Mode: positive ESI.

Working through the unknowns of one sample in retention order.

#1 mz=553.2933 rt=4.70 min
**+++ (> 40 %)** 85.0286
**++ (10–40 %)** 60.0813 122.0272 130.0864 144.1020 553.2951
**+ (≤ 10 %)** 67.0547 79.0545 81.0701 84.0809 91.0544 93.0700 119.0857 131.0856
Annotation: By mass alone: 144.1020 C7H14NO2+, 131.0856 C10H11+, 130.0864 C6H12NO2+, 119.0857 C9H11+, 93.0700 C7H9+, 91.0544 C7H7+, 85.0286 C4H5O2+, 84.0809 C5H10N+, 81.0701 C6H9+, 79.0545 C6H7+, 67.0547 C5H7+, 60.0813 C3H10N+. Often a marker: 85.0286 (the acylcarnitine marker); isomers are possible. Candidate ion formulas, none certain: C28H45N2O7S+ 0.15. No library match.

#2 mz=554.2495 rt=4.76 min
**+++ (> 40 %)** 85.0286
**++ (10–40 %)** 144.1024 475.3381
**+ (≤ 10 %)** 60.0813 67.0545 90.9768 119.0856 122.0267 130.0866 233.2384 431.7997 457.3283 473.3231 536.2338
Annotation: By mass alone: 144.1024 C7H14NO2+, 130.0866 C6H12NO2+, 119.0856 C9H11+, 85.0286 C4H5O2+, 67.0545 C5H7+, 60.0813 C3H10N+. Often a marker: 85.0286 (the acylcarnitine marker); isomers are possible. Formula: undetermined. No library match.

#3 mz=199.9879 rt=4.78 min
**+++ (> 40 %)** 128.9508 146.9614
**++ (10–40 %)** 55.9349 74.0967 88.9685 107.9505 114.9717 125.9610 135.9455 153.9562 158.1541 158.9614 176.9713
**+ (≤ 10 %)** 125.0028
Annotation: Reads as inorganic or metal-containing ion.

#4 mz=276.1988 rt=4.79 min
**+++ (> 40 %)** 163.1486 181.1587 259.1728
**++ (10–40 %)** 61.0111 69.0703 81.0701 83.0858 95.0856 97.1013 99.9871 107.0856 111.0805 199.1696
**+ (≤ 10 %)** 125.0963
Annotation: Mass differences fit NH3 to 259.1728. Candidate ion formulas, none certain: C14H30NO2S+ 0.78. Top candidate: [M+H]+ of C14H29NO2S. If C14H30NO2S+: assigned ions: 259.1728 C14H27O2S+, 199.1696 C12H23O2+, 181.1587 C12H21O+, 163.1486 C12H19+, 125.0963 C8H13O+, 111.0805 C7H11O+, 107.0856 C8H11+, 97.1013 C7H13+, 95.0856 C7H11+, 83.0858 C6H11+, 81.0701 C6H9+, 69.0703 C5H9+, 61.0111 C2H5S+. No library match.

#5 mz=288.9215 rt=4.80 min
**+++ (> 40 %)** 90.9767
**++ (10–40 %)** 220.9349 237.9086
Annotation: Reads as inorganic or metal-containing ion.

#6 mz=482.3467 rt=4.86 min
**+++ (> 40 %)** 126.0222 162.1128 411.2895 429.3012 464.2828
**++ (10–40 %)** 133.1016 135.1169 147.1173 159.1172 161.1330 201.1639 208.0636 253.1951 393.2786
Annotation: Best ion formula, uncertain: C27H48NO6+. Class: Steroids and steroid derivatives.
Assigned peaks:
- 429.3012 C27H41O4+ (2 H2O + NH3 lost)
- 411.2895 C27H39O3+ (H9NO3 lost)
- 393.2786 C27H37O2+ (H11NO4 lost)
- 253.1951 C19H25+
- 201.1639 C15H21+
- 162.1128 C7H16NO3+
- 161.1330 C12H17+
- 159.1172 C12H15+
- 147.1173 C11H15+
- 135.1169 C10H15+
- 133.1016 C10H13+

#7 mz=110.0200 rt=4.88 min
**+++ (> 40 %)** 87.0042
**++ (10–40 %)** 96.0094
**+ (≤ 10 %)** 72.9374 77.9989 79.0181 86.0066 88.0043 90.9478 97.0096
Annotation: Likely magnesium adduct ion: MgC2H4N3O+. A better scan would help confirm this.

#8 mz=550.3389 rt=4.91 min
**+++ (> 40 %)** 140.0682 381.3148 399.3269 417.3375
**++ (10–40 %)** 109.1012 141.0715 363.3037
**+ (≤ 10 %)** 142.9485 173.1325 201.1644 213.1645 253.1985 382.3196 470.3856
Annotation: Best ion formula, uncertain: C27H52NO8S+. A better scan would help confirm this.

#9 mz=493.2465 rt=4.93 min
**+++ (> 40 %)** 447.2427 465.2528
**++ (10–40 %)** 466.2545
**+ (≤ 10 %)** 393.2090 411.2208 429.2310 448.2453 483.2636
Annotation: Mass differences fit CO to 465.2528, CH2O2 to 447.2427. Candidate ion formulas, none certain: C25H38N2O6P+ 0.19; C26H38ClN2O5+ 0.08. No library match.

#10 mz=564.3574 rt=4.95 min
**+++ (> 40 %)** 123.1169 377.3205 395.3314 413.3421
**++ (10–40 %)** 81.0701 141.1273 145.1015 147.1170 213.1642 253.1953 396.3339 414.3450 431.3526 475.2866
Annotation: Ion C28H54NO8S+, likely [M+NH4]+ of C28H50O8S; structure open.

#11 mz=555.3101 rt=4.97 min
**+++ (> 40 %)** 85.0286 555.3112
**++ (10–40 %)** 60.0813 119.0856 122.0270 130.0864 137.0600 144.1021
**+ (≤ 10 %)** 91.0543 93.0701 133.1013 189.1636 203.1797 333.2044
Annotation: By mass alone: 144.1021 C7H14NO2+, 133.1013 C10H13+, 130.0864 C6H12NO2+, 119.0856 C9H11+, 93.0701 C7H9+, 91.0543 C7H7+, 85.0286 C4H5O2+, 60.0813 C3H10N+. Often a marker: 85.0286 (the acylcarnitine marker); isomers are possible. Candidate ion formulas, none certain: C28H47N2O7S+ 0.34. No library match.

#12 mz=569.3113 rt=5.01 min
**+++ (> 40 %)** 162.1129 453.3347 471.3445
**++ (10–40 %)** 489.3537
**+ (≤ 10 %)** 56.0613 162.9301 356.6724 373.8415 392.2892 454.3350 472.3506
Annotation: Ion C28H50NaO8S+, likely [M+Na]+ of C28H50O8S; structure open.

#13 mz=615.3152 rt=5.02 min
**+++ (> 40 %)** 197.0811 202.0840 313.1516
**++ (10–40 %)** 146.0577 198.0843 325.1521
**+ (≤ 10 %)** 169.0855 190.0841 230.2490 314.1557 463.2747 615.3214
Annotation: [M+Na]+ of C33H44N4O6; best candidate, uncertain: Urobilinogen, CCC1=C(C)C(Cc2[nH]c(Cc3[nH]c(CC4NC(=O)C(C)=C4CC)c(C)c3CCC(=O)O)c(CCC(=O)O)c2C)NC1=O. Class: Tetrapyrroles and derivatives. A better scan would help confirm this.
Possible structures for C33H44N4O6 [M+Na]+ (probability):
- Urobilinogen, CCC1=C(C)C(Cc2[nH]c(Cc3[nH]c(CC4NC(=O)C(C)=C4CC)c(C)c3CCC(=O)O)c(CCC(=O)O)c2C)NC1=O, p=0.68
- CCC1=C(C)C(Cc2[nH]c(Cc3[nH]c(CC4NC(=O)C(CC)=C4C)c(C)c3CCC(=O)O)c(CCC(=O)O)c2C)NC1=O, p=0.07
- other, p=0.25
Assigned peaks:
- 615.3214 C33H44N4NaO6+ precursor
- 202.0840 C10H13NNaO2+
- 197.0811 C10H13O4+
- 146.0577 C7H9NNaO+

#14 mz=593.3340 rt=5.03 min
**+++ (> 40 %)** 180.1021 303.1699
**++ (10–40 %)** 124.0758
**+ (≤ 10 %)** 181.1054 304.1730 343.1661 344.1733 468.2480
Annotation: [M+H]+ of C33H44N4O6; best candidate, uncertain: Urobilinogen, CCC1=C(C)C(Cc2[nH]c(Cc3[nH]c(CC4NC(=O)C(C)=C4CC)c(C)c3CCC(=O)O)c(CCC(=O)O)c2C)NC1=O. Class: Tetrapyrroles and derivatives.
Possible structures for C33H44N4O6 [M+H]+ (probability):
- Urobilinogen, CCC1=C(C)C(Cc2[nH]c(Cc3[nH]c(CC4NC(=O)C(C)=C4CC)c(C)c3CCC(=O)O)c(CCC(=O)O)c2C)NC1=O, p=0.65
- CCC1=C(C)C(Cc2[nH]c(Cc3[nH]c(CC4NC(=O)C(CC)=C4C)c(C)c3CCC(=O)O)c(CCC(=O)O)c2C)NC1=O, p=0.06
- other, p=0.29
Assigned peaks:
- 303.1699 C17H23N2O3+
- 180.1021 C10H14NO2+
- 124.0758 C7H10NO+

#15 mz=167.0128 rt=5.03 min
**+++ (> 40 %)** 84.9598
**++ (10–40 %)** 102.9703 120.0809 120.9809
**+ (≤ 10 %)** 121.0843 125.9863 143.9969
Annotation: Likely calcium adduct ion: CaC5H7N2O2+.
